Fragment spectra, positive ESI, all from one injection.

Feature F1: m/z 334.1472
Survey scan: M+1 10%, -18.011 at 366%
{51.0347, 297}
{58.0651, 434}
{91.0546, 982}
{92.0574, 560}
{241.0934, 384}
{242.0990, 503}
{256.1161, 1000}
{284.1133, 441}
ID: Best ion formula, uncertain: C17H21N2O5+. What was isolated is the M+1 isotope of that ion. Estimated probability 0.89. RT = 54 s Energy setting: 50.

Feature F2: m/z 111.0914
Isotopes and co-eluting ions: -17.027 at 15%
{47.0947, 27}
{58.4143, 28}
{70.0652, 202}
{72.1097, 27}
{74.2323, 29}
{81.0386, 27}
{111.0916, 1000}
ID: Ion formula C6H11N2+; adduct and structure open. This scan alone may not settle the call. Estimated probability 0.97. RT = 54 s Energy setting: 50.

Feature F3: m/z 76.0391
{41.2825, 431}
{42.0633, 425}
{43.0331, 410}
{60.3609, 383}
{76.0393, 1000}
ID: Best ion formula, uncertain: C2H6NO2+. This scan alone may not settle the call. Much of the strong signal is not assigned to this ion. RT = 54 s Energy setting: 50.

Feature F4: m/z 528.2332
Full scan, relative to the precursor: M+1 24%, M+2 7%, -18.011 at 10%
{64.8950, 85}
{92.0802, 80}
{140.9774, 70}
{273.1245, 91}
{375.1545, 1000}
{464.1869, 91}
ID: Best ion formula, uncertain: C27H34N3O8+. This scan alone may not settle the call. Estimated probability 0.75. RT = 54 s Energy setting: 50.

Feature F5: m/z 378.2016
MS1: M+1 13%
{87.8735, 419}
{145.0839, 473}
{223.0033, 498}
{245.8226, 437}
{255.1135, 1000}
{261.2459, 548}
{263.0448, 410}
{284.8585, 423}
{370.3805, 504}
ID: Best ion formula, uncertain: C19H28N3O5+. Another ion of the same compound would help confirm this. Much of the strong signal is not assigned to this ion. RT = 54 s Energy setting: 50.

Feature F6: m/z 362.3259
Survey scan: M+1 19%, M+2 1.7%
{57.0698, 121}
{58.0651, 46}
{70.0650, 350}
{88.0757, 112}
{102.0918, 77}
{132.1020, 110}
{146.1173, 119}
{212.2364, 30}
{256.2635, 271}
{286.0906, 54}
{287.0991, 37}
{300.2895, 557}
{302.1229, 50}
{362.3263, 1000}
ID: Tentatively CCCCCCCCCCCCN(CCOCCO)CCOCCO or a related isomer (C20H43NO4, [M+H]+). Class: Organonitrogen compounds. Estimated probability 0.62. RT = 55 s Energy setting: 50.
Structure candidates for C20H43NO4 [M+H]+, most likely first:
62% CCCCCCCCCCCCN(CCOCCO)CCOCCO
38% something else

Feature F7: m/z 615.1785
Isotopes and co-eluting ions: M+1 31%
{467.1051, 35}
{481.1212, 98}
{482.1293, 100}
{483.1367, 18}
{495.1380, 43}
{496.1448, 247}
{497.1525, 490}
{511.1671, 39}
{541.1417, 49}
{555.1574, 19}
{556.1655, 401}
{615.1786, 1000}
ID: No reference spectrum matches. Candidate ion formulas, none certain: C27H32N2NaO13+ (score 0.64, explains 95%); C33H31N2O8S+ (score 0.09, explains 93%). If right, neutral C27H32N2O13, [M+Na]+. RT = 55 s Energy setting: 50.

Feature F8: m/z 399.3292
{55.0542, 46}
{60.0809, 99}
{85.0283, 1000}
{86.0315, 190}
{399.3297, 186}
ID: Ion formula C23H44NO4+; adduct and structure open. What was isolated is the M+1 isotope of that ion. Estimated probability 0.91. RT = 55 s Energy setting: 50.

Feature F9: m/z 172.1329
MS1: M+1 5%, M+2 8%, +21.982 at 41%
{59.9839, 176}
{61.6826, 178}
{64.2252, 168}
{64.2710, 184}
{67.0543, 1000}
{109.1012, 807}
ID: Ion formula C9H18NO2+; adduct and structure open. Estimated probability 0.99. RT = 55 s Energy setting: 50.

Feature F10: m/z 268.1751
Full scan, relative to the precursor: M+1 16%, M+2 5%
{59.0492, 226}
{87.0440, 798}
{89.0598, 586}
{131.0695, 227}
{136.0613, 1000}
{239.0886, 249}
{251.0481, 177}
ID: Fragment formulas: 131.0695 C6H11O3+, 89.0598 C4H9O2+, 87.0440 C4H7O2+, 59.0492 C3H7O+. Best ion formula, uncertain: C11H26NO6+. Estimated probability 0.76. RT = 55 s Energy setting: 50.

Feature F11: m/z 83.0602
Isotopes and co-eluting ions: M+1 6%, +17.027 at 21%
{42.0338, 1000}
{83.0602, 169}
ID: Ion formula C4H7N2+; adduct and structure open. This scan alone may not settle the call. Estimated probability 0.98. RT = 55 s Energy setting: 50.

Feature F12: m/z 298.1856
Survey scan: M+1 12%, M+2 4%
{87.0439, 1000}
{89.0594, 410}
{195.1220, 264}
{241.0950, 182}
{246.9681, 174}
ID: C12H28NO7+; most likely C12H24O7 as [M+NH4]+. No structure assigned. This scan alone may not settle the call. Estimated probability 0.92. RT = 55 s Energy setting: 50.
Structure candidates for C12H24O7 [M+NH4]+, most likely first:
17% O=CCOCCOCCOCCOCCOCCO
6% 1,4,7,10,13,16-hexaoxacyclooctadecan-2-ol, OC1COCCOCCOCCOCCOCCO1
77% something else

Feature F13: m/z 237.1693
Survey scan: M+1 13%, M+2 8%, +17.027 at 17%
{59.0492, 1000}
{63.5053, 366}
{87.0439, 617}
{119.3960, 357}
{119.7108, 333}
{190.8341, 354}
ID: Best ion formula, uncertain: C11H25O5+. Estimated probability 0.89. RT = 55 s Energy setting: 50.

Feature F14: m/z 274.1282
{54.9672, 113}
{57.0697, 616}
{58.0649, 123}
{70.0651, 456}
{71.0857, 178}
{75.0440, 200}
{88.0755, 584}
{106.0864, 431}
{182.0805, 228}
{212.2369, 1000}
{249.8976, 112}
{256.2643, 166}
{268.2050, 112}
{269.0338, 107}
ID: Best ion formula, uncertain: C12H20NO6+. Estimated probability 0.65. The spectrum may be mixed. RT = 56 s Energy setting: 50.

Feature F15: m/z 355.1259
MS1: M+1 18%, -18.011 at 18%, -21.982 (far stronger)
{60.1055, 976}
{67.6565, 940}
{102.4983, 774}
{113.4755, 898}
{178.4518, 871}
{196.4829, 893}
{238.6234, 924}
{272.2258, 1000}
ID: Best ion formula, uncertain: C17H20N2NaO5+. Another ion of the same compound would help confirm this. Much of the strong signal is not assigned to this ion. RT = 56 s Energy setting: 50.

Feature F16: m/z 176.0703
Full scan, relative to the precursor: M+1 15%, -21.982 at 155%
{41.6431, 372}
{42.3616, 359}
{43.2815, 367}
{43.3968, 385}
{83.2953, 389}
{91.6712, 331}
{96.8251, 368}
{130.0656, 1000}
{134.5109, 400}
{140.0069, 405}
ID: Ion formula C10H10NO2+; adduct and structure open. This scan alone may not settle the call. Much of the strong signal is not assigned to this ion. RT = 56 s Energy setting: 50.

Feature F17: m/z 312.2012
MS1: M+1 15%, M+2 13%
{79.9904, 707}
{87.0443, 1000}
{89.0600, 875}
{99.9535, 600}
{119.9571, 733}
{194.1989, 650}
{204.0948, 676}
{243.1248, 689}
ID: Best ion formula, uncertain: C13H30NO7+. This scan alone may not settle the call. Much of the strong signal is not assigned to this ion. RT = 56 s Energy setting: 50.

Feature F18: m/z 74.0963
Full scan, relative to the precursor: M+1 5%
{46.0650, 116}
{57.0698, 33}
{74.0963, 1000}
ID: Peaks explained: 57.0698 C4H9+, 46.0650 C2H8N+. Ion formula C4H12N+; adduct and structure open. Class: Organonitrogen compounds. May be an in-source fragment. Estimated probability 1.00. RT = 56 s Energy setting: 50.

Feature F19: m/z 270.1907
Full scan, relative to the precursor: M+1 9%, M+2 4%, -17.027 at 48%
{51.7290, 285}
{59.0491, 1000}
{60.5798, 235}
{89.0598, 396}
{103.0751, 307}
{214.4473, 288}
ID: Assigned ions: 103.0751 C5H11O2+, 89.0598 C4H9O2+, 59.0491 C3H7O+. [M+NH4]+ of C11H24O6: 2,5,8,11,14-Pentaoxahexadecan-16-ol, COCCOCCOCCOCCOCCO. Class: Organooxygen compounds. Estimated probability 0.91. RT = 56 s Energy setting: 50.
Structure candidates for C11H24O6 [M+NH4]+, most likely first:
91% 2,5,8,11,14-Pentaoxahexadecan-16-ol, COCCOCCOCCOCCOCCO
9% something else

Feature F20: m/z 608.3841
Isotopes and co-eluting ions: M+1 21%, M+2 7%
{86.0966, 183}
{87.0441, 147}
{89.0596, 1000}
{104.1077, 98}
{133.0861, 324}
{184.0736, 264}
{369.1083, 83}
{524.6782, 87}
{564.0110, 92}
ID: Main product ions: 133.0861 C6H13O3+, 89.0596 C4H9O2+, 87.0441 C4H7O2+. Tentatively HO-PEG13-OH, OCCOCCOCCOCCOCCOCCOCCOCCOCCOCCOCCOCCOCCO or a related isomer (C26H54O14, [M+NH4]+). Estimated probability 0.63. RT = 56 s Energy setting: 50.
Structure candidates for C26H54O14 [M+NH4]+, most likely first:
40% HO-PEG13-OH, OCCOCCOCCOCCOCCOCCOCCOCCOCCOCCOCCOCCOCCO
60% something else

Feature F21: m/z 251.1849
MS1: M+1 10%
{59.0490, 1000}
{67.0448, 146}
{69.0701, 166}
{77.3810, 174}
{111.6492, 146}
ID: Ion formula C12H27O5+; adduct and structure open. Estimated probability 0.98. RT = 56 s Energy setting: 50.
Structure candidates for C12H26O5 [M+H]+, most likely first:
15% Tetrapropylene glycol, CC(O)COC(C)COC(C)COC(C)CO
85% something else

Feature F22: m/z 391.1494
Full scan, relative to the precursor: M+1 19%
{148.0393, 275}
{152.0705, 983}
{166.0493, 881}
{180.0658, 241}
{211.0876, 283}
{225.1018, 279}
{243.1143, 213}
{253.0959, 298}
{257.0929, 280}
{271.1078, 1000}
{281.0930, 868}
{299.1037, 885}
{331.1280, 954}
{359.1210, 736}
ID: C19H23N2O7+; most likely C19H22N2O7 as [M+H]+. No structure assigned. Estimated probability 0.75. RT = 56 s Energy setting: 50.

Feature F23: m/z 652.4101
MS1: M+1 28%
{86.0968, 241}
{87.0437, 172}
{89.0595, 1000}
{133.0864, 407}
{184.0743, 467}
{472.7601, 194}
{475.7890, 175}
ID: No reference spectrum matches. Formula: undetermined. By mass alone: 89.0595 C4H9O2+, 87.0437 C4H7O2+, 86.0968 C5H12N+. Commonly read as 89.0595 (polyethylene glycol unit), though other structures fit. RT = 57 s Energy setting: 50.

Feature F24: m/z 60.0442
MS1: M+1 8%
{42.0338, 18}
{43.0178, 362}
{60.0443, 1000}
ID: Ion formula C2H6NO+; adduct and structure open. Class: Carboximidic acids and derivatives. May be an in-source fragment. Estimated probability 1.00. RT = 57 s Energy setting: 50.

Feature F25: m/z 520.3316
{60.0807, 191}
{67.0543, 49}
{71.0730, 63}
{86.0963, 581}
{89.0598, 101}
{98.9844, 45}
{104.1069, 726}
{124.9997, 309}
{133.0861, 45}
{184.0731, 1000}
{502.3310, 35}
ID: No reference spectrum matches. Formula: undetermined. By mass alone: 104.1069 C5H14NO+, 86.0963 C5H12N+, 60.0807 C3H10N+. Commonly read as 104.1069 (choline), though other structures fit. The spectrum may be mixed. RT = 57 s Energy setting: 50.

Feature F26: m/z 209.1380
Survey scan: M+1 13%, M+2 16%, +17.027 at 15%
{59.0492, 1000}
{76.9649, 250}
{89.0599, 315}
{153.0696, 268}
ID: Likely COCCOCCOCCOCCO (C9H20O5, [M+H]+). Class: Organooxygen compounds. Estimated probability 0.75. RT = 58 s Energy setting: 50.
Structure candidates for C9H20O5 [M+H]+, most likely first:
75% COCCOCCOCCOCCO
25% something else

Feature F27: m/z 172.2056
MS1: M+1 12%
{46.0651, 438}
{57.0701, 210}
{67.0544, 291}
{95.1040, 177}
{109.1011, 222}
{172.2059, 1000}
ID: Best ion formula, uncertain: C11H26N+. RT = 58 s Energy setting: 50.

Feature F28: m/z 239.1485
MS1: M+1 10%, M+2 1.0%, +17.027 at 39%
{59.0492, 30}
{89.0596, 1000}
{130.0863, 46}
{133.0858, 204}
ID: Peaks explained: 133.0858 C6H13O3+, 89.0596 C4H9O2+. Tentatively pentaethylene glycol, OCCOCCOCCOCCOCCO (C10H22O6, [M+H]+). Estimated probability 0.59. RT = 58 s Energy setting: 50.
Structure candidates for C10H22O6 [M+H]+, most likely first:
59% pentaethylene glycol, OCCOCCOCCOCCOCCO
41% something else

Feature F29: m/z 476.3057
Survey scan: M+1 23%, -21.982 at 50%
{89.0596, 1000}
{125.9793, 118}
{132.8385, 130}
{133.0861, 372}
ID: Likely decaethylene glycol, OCCOCCOCCOCCOCCOCCOCCOCCOCCOCCO (C20H42O11, [M+NH4]+). Class: Organooxygen compounds. Estimated probability 0.83. RT = 58 s Energy setting: 50.
Structure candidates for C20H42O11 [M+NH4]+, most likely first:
83% decaethylene glycol, OCCOCCOCCOCCOCCOCCOCCOCCOCCOCCO
17% something else

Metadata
Organism: Homo sapiens (uninfected)
Instrument: Thermo Orbitrap Exploris 240
Time: 12 h
Treatment: vehicle (DMSO)
Material: red blood cells
Health: uninfected
Sample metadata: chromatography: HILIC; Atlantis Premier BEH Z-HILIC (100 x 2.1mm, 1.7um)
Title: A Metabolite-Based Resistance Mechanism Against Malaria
